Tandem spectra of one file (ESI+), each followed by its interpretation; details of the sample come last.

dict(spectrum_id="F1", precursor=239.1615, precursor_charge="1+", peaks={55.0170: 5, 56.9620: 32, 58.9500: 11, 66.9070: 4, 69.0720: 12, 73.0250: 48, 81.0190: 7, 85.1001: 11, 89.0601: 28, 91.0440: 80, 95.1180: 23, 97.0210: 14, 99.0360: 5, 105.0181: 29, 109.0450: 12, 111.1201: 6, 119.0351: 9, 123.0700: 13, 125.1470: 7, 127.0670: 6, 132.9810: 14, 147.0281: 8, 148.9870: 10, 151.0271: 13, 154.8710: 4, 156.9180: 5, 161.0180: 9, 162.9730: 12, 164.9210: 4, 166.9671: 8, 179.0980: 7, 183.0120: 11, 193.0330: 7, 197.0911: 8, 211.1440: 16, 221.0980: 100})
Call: No confident formula. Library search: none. Retention time: 3378 s.

dict(spectrum_id="F2", precursor=756.5540, precursor_charge="1+", peaks={86.0291: 4, 124.8931: 2, 149.0960: 3, 184.0230: (100, "C7H6NO5+"), 185.0310: (15, "C7H7NO5+•"), 186.1441: 5, 356.6700: 4, 358.9130: 2, 362.2710: 3, 384.7211: 5, 397.0161: 3, 426.7561: 3, 441.8771: 3, 468.9860: 2, 473.8480: 3, 479.9520: 2, 528.2700: 2, 530.9310: 3, 552.9410: 5, 553.3630: 3, 631.6760: 4, 649.1730: 2, 701.3950: 3, 711.5300: 2})
Call: A weak lead: PC 34:3, C42H78NO8P, [M+H]+. (p = 0.57). Retention time: 3379 s.

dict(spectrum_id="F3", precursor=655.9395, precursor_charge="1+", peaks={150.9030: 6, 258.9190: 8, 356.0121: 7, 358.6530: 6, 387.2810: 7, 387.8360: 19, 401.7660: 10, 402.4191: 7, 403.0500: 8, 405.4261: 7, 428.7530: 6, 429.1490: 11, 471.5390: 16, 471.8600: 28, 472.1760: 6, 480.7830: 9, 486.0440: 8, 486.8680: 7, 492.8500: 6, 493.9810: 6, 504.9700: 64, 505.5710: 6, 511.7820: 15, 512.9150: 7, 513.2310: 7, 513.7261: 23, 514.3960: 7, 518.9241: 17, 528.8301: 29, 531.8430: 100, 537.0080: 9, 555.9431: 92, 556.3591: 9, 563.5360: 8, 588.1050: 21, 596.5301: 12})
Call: Likely inorganic or metal-containing ion. (p = 0.65). Retention time: 3380 s.

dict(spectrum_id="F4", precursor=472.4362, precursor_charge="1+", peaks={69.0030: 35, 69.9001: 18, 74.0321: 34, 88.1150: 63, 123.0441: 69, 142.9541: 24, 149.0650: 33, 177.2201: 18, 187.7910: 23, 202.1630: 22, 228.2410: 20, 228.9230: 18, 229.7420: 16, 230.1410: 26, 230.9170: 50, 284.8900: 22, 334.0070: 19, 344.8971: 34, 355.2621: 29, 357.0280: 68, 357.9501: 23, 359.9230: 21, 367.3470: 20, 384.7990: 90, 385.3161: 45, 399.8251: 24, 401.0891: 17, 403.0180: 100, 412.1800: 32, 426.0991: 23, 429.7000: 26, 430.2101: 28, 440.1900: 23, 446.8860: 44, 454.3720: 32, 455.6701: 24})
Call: Best ion formula, uncertain: C28H58NO4+. Some main peaks are unassigned, so the spectrum may be mixed. Retention time: 3381 s.

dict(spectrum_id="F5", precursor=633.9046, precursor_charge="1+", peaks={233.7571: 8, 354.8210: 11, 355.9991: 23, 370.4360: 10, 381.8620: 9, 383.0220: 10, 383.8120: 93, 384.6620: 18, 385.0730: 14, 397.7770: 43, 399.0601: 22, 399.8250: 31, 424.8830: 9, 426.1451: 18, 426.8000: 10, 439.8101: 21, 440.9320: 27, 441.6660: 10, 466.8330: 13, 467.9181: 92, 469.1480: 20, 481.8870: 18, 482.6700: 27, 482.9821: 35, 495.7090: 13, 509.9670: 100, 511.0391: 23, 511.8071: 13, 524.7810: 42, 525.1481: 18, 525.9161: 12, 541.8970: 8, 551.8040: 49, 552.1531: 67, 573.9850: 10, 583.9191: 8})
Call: Likely inorganic or metal-containing ion. (p = 0.65). Retention time: 3381 s.

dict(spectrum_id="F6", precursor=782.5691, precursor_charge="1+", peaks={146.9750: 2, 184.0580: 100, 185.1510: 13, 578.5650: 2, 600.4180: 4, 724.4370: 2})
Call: Best ion formula, uncertain: C44H81NO8P+. Retention time: 3381 s.

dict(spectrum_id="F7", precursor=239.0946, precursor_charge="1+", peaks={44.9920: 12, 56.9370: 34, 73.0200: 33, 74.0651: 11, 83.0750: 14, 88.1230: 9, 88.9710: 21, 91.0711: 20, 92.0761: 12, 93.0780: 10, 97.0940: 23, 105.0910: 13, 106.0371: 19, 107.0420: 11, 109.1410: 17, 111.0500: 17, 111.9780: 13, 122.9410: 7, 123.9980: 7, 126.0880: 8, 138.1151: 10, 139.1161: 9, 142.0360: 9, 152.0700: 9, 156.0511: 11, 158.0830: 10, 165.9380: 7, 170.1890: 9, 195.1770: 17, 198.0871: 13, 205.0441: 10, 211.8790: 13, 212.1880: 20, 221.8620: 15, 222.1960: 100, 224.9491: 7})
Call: No confident formula. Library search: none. Retention time: 3381 s.

dict(spectrum_id="F8", precursor=806.5696, precursor_charge="1+", peaks={86.0621: 7, 125.0800: 3, 146.9540: 5, 184.0370: (100, "C4H11NO5P+"), 601.5211: 4, 623.5470: 15, 747.5641: (7, "C45H80O6P+")})
Call: Best ion formula, uncertain: C46H81NO8P+. (p = 0.69). Retention time: 3382 s.

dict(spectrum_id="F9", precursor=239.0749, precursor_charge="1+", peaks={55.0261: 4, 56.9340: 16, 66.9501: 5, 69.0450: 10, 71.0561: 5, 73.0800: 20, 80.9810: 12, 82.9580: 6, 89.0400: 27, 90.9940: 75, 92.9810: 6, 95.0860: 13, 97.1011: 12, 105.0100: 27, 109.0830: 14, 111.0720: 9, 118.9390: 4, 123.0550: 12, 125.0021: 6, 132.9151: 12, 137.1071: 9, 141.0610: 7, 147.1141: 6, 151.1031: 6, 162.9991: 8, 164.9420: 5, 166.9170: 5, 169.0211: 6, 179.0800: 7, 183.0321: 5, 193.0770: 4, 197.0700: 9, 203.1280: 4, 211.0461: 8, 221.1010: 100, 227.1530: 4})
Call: No confident formula. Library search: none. Retention time: 3383 s.

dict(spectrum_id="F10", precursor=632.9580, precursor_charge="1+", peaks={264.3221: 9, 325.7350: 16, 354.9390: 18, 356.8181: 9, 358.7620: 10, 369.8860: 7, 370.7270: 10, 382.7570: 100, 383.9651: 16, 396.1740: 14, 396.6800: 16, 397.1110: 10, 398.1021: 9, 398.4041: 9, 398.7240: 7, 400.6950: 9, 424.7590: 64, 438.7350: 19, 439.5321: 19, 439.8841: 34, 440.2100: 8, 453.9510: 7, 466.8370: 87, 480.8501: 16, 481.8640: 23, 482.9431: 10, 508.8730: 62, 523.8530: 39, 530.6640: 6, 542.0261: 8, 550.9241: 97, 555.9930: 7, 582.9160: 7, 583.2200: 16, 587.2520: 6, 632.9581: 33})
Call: Likely inorganic or metal-containing ion. (p = 0.65). Retention time: 3383 s.

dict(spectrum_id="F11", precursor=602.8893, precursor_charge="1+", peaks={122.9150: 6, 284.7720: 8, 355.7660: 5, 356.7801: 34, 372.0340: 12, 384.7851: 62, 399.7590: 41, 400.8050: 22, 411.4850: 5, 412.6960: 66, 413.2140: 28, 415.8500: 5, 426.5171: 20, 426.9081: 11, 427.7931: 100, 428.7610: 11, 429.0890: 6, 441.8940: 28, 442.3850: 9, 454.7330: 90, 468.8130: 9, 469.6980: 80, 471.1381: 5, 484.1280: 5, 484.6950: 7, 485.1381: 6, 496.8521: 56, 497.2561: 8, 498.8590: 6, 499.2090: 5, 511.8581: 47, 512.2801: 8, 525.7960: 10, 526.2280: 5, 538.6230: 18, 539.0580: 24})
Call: Likely inorganic or metal-containing ion. (p = 0.65). Retention time: 3384 s.

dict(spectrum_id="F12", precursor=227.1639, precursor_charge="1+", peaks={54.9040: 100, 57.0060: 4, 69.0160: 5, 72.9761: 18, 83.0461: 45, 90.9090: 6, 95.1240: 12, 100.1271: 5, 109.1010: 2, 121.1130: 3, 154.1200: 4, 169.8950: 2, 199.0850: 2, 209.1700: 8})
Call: Best ion formula, uncertain: C13H23O3+. The call may need more than this one scan. Some main peaks are unassigned, so the spectrum may be mixed. Retention time: 3385 s.

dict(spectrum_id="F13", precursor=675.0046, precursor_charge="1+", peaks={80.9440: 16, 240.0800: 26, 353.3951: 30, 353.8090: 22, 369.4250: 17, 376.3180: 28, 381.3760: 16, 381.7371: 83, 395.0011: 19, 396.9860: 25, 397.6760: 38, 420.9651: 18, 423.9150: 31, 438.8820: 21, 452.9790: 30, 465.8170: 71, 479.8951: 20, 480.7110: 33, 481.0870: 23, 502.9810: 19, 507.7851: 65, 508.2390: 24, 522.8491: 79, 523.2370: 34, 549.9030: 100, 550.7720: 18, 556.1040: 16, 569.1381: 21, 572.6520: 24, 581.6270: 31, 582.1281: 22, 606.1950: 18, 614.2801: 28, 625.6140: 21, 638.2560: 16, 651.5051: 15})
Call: Likely inorganic or metal-containing ion. (p = 0.65). Retention time: 3388 s.

dict(spectrum_id="F14", precursor=830.5682, precursor_charge="1+", peaks={81.0660: 3, 86.1130: 21, 90.8930: 6, 97.0620: 3, 146.9250: 27, 184.0031: 42, 226.8650: 7, 247.2460: 8, 267.9890: 4, 271.9520: 3, 325.1850: 3, 378.8960: 3, 391.1581: 3, 434.1820: 6, 439.4610: 3, 442.2851: 5, 493.0690: 3, 524.5360: 4, 570.7320: 12, 574.1511: 4, 598.4861: 4, 617.5491: (5, "C40H73O4+"), 625.5830: 18, 627.1410: 3, 647.2300: 4, 647.5700: 100, 672.4010: 4, 721.9750: 4, 730.5890: 3, 733.1250: 5, 752.1400: 3, 771.3721: 27, 771.6840: 19, 772.8670: 4, 808.2830: 4, 812.4330: 6})
Call: A weak lead: PC 38:5, C46H82NO8P, [M+Na]+. This ion alone may not settle the call. (p = 0.65). Retention time: 3389 s.

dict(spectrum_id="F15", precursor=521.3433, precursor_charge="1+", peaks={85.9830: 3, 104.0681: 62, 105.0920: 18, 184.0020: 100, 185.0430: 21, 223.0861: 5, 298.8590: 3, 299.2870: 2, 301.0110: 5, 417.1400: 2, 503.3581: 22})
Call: Best ion formula, uncertain: C26H51NO7P+. The selected precursor is its M+1 isotope peak. Retention time: 3391 s.

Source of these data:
Species: Homo sapiens
Mass spectrometer: Orbitrap Eclipse
Study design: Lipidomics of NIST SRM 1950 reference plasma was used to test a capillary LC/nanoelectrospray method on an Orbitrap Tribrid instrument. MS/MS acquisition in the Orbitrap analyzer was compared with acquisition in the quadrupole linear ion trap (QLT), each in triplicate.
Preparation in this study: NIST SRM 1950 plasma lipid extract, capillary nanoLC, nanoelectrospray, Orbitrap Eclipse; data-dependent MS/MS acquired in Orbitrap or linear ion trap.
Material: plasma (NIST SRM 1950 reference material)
Method: MS/MS in quadrupole linear ion trap
Study: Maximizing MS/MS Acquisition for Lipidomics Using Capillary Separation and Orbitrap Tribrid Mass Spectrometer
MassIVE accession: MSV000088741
